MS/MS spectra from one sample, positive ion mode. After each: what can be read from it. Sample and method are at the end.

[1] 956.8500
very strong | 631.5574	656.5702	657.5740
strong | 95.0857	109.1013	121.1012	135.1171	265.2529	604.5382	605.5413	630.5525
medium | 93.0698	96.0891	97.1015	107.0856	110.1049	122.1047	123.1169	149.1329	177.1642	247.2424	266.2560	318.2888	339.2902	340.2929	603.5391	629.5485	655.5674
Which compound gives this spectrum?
Small ions: 149.1329 C11H17+, 135.1171 C10H15+, 123.1169 C9H15+, 121.1012 C9H13+, 109.1013 C8H13+, 107.0856 C8H11+, 97.1015 C7H13+, 95.0857 C7H11+, 93.0698 C7H9+. No confident formula. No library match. Eluted at 71.4 min.

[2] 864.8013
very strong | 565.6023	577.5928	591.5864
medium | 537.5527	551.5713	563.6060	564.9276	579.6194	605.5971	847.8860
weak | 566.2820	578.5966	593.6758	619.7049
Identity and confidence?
Best ion formula, uncertain: C54H106NO6+. Eluted at 71.3 min.

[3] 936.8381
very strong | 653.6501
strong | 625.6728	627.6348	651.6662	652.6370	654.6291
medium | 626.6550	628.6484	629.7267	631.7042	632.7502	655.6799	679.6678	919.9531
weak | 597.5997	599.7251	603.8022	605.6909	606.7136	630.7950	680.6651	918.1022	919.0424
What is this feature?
Best ion formula, uncertain: C61H110NO5+. Eluted at 72.0 min.
Fragment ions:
- 627.6348: C43H81NO+•
- 651.6662: C43H87O3+
- 653.6501: C45H83NO+•
- 654.6291: C45H82O2+•
- 655.6799: C46H87O+

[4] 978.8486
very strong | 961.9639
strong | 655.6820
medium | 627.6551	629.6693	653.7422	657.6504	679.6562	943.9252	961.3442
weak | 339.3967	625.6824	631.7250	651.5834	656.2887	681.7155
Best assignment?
Best ion formula, uncertain: C63H112NO6+. Eluted at 71.3 min.

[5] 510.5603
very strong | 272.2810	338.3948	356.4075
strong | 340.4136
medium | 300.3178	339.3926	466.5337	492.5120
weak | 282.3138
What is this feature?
Ion formula C34H72NO+; adduct and structure open. This scan alone may not settle the call. Much of the strong signal is not assigned to this ion. Eluted at 71.2 min.

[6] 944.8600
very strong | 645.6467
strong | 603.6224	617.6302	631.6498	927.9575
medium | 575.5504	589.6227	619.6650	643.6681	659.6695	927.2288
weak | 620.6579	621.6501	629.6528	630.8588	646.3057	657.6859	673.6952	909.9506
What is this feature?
Ion formula C60H114NO6+; adduct and structure open. This scan alone may not settle the call. Eluted at 72.0 min.

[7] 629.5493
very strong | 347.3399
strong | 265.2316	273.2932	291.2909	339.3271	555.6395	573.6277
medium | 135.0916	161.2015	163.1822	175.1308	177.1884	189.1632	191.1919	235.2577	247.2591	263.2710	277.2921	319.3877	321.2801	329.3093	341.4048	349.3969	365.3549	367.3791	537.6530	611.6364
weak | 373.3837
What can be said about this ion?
Ion formula C41H73O4+; adduct and structure open. This scan alone may not settle the call. Much of the strong signal is not assigned to this ion. Eluted at 71.3 min.

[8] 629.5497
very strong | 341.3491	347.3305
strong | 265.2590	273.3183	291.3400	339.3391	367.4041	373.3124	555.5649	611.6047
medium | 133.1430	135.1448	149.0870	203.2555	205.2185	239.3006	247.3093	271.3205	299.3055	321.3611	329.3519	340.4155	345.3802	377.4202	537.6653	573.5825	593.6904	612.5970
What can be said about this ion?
Best ion formula, uncertain: C41H73O4+. Eluted at 72.3 min.

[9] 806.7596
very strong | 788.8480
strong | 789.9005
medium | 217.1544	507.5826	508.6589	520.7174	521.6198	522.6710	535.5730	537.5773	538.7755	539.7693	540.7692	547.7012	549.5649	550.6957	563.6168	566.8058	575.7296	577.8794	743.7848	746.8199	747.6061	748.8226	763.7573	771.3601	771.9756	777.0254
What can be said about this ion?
Best ion formula, uncertain: C51H100NO5+. Eluted at 71.0 min.

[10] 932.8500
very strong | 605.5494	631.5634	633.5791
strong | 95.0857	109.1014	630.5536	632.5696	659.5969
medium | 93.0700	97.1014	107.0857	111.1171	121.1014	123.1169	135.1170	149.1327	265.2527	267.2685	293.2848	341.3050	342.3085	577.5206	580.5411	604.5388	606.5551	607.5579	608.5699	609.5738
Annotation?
Small ions: 149.1327 C11H17+, 135.1170 C10H15+, 123.1169 C9H15+, 121.1014 C9H13+, 111.1171 C8H15+, 109.1014 C8H13+, 107.0857 C8H11+, 97.1014 C7H13+, 95.0857 C7H11+, 93.0700 C7H9+. No confident formula. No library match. Eluted at 72.2 min.

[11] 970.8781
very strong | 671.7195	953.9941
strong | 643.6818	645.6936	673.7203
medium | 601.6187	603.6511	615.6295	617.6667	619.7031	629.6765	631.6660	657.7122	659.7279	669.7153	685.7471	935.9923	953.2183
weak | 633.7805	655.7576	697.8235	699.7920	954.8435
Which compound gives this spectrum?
Best ion formula, uncertain: C62H116NO6+. Eluted at 72.3 min.

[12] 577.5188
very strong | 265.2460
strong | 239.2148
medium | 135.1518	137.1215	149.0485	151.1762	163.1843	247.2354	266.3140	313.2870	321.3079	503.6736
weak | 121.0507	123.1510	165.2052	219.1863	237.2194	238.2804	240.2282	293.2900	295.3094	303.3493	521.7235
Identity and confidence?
Ion formula C37H69O4+; adduct and structure open. This scan alone may not settle the call. Eluted at 71.3 min.

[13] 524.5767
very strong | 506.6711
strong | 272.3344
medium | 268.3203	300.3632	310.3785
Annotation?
Best ion formula, uncertain: C35H74NO+. Eluted at 71.5 min.

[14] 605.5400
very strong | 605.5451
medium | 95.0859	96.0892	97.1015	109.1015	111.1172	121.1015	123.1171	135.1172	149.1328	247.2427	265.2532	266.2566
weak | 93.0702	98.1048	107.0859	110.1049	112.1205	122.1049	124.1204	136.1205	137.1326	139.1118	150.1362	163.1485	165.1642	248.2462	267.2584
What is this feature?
Small ions: 165.1642 C12H21+, 163.1485 C12H19+, 149.1328 C11H17+, 137.1326 C10H17+, 135.1172 C10H15+, 123.1171 C9H15+, 121.1015 C9H13+, 111.1172 C8H15+, 109.1015 C8H13+, 107.0859 C8H11+, 97.1015 C7H13+, 95.0859 C7H11+, 93.0702 C7H9+. Candidate ion formulas, none certain: C41H69N2O+, score 0.11. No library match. Eluted at 71.1 min.

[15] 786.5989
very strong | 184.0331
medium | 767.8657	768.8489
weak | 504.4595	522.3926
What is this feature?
Best ion formula, uncertain: C44H85NO8P+. Eluted at 71.3 min.

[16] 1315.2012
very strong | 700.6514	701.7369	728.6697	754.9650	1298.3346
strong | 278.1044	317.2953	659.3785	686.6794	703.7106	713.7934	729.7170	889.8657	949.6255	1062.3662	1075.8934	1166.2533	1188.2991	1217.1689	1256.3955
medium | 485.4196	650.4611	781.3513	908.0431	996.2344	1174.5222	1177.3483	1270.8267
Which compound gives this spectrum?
Best ion formula, uncertain: C90H156NO4+. This ion alone may not settle the call. Much of the strong signal is not assigned to this ion. Eluted at 72.2 min.

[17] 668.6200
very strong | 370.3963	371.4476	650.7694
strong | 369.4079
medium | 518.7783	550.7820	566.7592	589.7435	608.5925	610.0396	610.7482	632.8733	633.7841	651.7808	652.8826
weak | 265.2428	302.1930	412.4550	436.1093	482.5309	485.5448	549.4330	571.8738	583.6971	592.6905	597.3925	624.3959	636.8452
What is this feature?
Best ion formula, uncertain: C41H82NO5+. Eluted at 72.2 min.

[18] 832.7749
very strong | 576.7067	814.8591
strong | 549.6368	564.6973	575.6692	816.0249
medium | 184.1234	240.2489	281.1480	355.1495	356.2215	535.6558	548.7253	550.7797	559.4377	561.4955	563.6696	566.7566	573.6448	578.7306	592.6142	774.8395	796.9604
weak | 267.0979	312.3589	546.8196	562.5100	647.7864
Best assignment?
Best ion formula, uncertain: C53H102NO5+. Eluted at 71.3 min.

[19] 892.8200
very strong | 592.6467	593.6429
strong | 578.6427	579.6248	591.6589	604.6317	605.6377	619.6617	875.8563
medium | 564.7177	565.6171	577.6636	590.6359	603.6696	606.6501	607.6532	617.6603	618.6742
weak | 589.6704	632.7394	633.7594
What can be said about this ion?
Best ion formula, uncertain: C56H108NO6+. The selected precursor is its M+2 isotope peak. Eluted at 71.4 min.

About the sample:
Species: Homo sapiens
Acquired on: LTQ Orbitrap Velos
Preparation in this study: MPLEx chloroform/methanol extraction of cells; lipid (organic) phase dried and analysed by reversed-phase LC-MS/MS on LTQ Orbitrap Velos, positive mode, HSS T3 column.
Run details: extract: MPLEx chloroform/methanol, lipid phase; treatment: mock infection; method: lipidomics, positive mode, LC-MS/MS, LTQ Orbitrap Velos; material: primary human airway epithelial cells; time: 0 h
Title: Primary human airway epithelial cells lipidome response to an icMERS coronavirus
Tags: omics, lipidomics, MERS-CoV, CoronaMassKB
